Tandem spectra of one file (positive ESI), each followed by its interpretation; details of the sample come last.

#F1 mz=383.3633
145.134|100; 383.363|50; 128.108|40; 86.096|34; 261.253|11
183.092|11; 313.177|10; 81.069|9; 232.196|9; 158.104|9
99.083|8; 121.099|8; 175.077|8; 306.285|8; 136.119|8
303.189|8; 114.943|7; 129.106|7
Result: Ion formula probably C23H47N2O2+. Elutes at 6.1 min.
Possible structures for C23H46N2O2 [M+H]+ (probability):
  CCCCCCCCCCCCCCCC(=O)NCCCCCNC(C)=O (in silico), p=0.09
  other, p=0.91
Annotated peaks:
  m/z 383.363 C23H47N2O2+ precursor
  m/z 261.253 C14H33N2O2+ (loss of C9H14)
  m/z 145.134 C7H17N2O+
  m/z 86.096 C5H12N+
  m/z 81.069 C6H9+

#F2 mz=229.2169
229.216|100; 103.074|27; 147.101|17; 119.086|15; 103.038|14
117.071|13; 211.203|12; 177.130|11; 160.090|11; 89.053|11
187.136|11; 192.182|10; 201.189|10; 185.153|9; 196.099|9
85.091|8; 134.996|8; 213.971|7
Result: Ion formula C14H29O2+; adduct and structure open. A better scan would help confirm this. Elutes at 6.1 min.

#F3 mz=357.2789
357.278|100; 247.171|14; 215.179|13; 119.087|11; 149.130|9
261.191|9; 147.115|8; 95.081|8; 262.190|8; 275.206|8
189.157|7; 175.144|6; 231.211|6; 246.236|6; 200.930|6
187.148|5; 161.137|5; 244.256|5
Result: Ion formula probably C24H37O2+. Elutes at 6.1 min.

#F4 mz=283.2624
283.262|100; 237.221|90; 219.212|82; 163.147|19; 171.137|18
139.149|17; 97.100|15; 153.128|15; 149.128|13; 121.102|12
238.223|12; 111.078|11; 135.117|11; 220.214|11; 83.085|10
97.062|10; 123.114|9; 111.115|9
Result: Ion formula C18H35O2+; adduct and structure open. A better scan would help confirm this. Elutes at 6.1 min.

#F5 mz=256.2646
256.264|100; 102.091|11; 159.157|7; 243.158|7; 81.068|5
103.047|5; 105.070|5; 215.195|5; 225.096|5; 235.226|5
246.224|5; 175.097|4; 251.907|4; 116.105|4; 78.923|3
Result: Ion formula probably C16H34NO+. A better scan would help confirm this. Elutes at 6.2 min.

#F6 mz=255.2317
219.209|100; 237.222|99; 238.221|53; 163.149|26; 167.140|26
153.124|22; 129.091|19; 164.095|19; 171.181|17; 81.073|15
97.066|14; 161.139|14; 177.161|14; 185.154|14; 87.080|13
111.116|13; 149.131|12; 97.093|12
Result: Ion formula C16H31O2+; adduct and structure open. Elutes at 6.3 min.

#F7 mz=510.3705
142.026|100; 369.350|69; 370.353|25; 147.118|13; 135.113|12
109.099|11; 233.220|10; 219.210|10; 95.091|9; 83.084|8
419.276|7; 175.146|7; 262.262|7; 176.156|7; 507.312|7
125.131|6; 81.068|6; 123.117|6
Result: [M+H]+ of C29H52NO4P; probably CC(C)CCCC(C)C1CCC2C3CC=C4CC(OP(=O)(O)OCCN)CCC4(C)C3CCC12C or a near isomer. Elutes at 6.3 min.
Possible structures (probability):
  CC(C)CCCC(C)C1CCC2C3CC=C4CC(OP(=O)(O)OCCN)CCC4(C)C3CCC12C as [M+H]+, p=0.23
  CC(C)CCCC(C)C1CCC2C3CC=C4CC(OP5(=O)OCCO5)CCC4(C)C3CCC12C as [M+NH4]+, p=0.05
  other, p=0.72
Annotated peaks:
  m/z 369.350 C27H45+ (loss of C2H8NO4P)
  m/z 219.210 C16H27+
  m/z 142.026 C2H9NO4P+
  m/z 125.131 C9H17+
  m/z 123.117 C9H15+

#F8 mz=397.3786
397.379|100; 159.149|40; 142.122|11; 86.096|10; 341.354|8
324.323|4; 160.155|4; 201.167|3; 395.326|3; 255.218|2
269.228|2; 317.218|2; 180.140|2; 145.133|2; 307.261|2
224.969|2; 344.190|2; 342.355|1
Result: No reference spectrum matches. Candidate ion formulas, none certain: C24H49N2O2+ 0.34. By mass alone: 159.149 C8H19N2O+, 142.122 C8H16NO+, 86.096 C5H12N+. Commonly read as 86.096 (leucine or isoleucine immonium), though other structures fit. Elutes at 6.3 min.

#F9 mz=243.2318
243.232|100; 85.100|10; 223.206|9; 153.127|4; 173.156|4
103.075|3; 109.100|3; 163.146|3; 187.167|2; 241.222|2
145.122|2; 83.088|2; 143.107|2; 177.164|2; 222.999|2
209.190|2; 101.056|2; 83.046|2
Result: Likely formula C15H30O2 ([M+H]+, ion C15H31O2+). Elutes at 6.4 min.

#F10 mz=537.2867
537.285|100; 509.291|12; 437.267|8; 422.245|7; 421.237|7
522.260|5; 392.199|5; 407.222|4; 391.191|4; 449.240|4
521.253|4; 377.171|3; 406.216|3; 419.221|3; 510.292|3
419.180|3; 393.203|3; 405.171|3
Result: Likely formula C33H36N4O3 ([M+H]+, ion C33H37N4O3+). Class: Tetrapyrroles and derivatives. Elutes at 6.4 min.
Annotated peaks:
  m/z 537.285 C33H37N4O3+ precursor
  m/z 522.260 C32H34N4O3+•
  m/z 521.253 C32H33N4O3+ (loss of CH4)
  m/z 509.291 C32H37N4O2+ (loss of CO)
  m/z 437.267 C29H33N4+ (loss of C4H4O3)
  m/z 421.237 C28H29N4+ (loss of C5H8O3)
  m/z 419.221 C28H27N4+ (loss of C5H10O3)
  m/z 407.222 C27H27N4+ (loss of C6H10O3)
  m/z 406.216 C29H28NO+ (loss of C4H9N3O2)
  m/z 393.203 C23H27N3O3+•
  m/z 392.199 C28H26NO+ (loss of C5H11N3O2)
  m/z 391.191 C26H23N4+ (loss of C7H14O3)

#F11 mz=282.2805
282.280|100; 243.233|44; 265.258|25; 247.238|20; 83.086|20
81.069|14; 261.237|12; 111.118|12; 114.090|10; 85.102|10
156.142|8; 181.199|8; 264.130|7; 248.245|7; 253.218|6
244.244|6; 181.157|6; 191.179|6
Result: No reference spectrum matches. No formula scored well. By mass alone: 81.069 C6H9+. Elutes at 6.4 min.

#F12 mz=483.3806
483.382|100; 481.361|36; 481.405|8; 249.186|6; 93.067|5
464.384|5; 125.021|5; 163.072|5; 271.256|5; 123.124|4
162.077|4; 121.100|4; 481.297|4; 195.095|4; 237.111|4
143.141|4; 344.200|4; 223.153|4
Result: Ion formula probably C30H52NaO3+. Elutes at 6.4 min.

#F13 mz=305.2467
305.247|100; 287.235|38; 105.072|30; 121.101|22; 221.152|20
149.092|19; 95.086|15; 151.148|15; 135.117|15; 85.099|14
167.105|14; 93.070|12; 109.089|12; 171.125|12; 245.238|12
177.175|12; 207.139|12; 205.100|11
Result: Ion formula probably C20H33O2+. Elutes at 6.4 min.

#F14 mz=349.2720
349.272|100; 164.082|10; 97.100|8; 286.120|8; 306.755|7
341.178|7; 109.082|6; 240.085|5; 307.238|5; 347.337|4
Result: Ion formula C20H38NaO3+; adduct and structure open. This ion alone may not settle the call. Elutes at 6.5 min.

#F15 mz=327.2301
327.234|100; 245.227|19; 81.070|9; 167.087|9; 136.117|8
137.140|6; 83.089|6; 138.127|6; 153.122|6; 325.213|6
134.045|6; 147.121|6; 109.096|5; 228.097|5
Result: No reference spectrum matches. No formula scored well. By mass alone: 138.127 C9H16N+, 134.045 C5H4N5+. Elutes at 6.5 min.

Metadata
Organism or sample type: Homo sapiens
Instrument: maXis
Run details: method: reverse phase C18, ESI positive, maXis II; material: feces; clinical group: liver cirrhosis; extract: methanol-water (1:1)
Project: twin study
MassIVE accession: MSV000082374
